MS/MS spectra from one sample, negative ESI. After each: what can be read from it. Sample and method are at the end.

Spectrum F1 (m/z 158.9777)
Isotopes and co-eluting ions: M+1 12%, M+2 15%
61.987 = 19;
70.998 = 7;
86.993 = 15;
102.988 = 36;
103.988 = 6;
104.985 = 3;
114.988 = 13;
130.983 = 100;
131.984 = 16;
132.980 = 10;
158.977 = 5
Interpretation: Neutral losses: CO to 130.983, CO2 to 114.988. No formula scored well. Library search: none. RT 308 s. Collision energy 40.

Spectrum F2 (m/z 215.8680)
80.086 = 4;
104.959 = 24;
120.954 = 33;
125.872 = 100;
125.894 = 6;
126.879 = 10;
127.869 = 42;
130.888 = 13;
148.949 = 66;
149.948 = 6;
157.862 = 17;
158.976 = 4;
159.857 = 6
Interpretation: Reads as inorganic or metal-containing ion. RT 308 s. Collision energy 40.

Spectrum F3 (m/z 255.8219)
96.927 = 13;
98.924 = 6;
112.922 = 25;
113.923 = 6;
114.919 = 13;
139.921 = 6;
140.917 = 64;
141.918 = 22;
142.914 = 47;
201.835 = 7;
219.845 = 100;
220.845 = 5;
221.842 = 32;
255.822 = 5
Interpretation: Reads as inorganic or metal-containing ion. RT 307 s. Collision energy 40.

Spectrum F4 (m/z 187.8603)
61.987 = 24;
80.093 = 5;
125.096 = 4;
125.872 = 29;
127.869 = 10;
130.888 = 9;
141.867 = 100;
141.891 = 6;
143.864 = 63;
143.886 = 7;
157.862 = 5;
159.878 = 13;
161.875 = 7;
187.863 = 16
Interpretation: Reads as inorganic or metal-containing ion. RT 308 s. Collision energy 40.

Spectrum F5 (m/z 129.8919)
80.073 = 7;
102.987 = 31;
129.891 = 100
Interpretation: Reads as inorganic or metal-containing ion. The spectrum may be mixed. RT 307 s. Collision energy 40.

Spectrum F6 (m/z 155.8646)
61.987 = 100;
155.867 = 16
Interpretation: Reads as inorganic or metal-containing ion. The spectrum may be mixed. RT 308 s. Collision energy 40.

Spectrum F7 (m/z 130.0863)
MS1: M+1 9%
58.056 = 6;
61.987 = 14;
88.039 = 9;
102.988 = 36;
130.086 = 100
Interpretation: Tentative composition C6H12NO2-. RT 307 s. Collision energy 40.

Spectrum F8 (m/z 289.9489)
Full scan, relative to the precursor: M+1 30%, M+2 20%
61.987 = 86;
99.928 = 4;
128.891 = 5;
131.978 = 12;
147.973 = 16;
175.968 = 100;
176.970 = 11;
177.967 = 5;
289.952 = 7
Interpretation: Reads as inorganic or metal-containing ion. RT 307 s. Collision energy 40.

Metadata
Source: Homo sapiens
Mass spectrometer: Thermo Q Exactive HF-X Orbitrap
Study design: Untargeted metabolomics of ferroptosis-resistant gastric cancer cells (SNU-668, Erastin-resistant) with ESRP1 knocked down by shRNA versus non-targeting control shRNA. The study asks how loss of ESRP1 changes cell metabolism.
Genotype: non-targeting control shRNA
Material: gastric cancer cells
Method: negative ion mode
Strain: SNU-668 Erastin-resistant
Run details: chromatography: Reversed phase; ACQUITY UPLC HSS T3 (100 x 2.1 mm, 1.8 µm)
Title: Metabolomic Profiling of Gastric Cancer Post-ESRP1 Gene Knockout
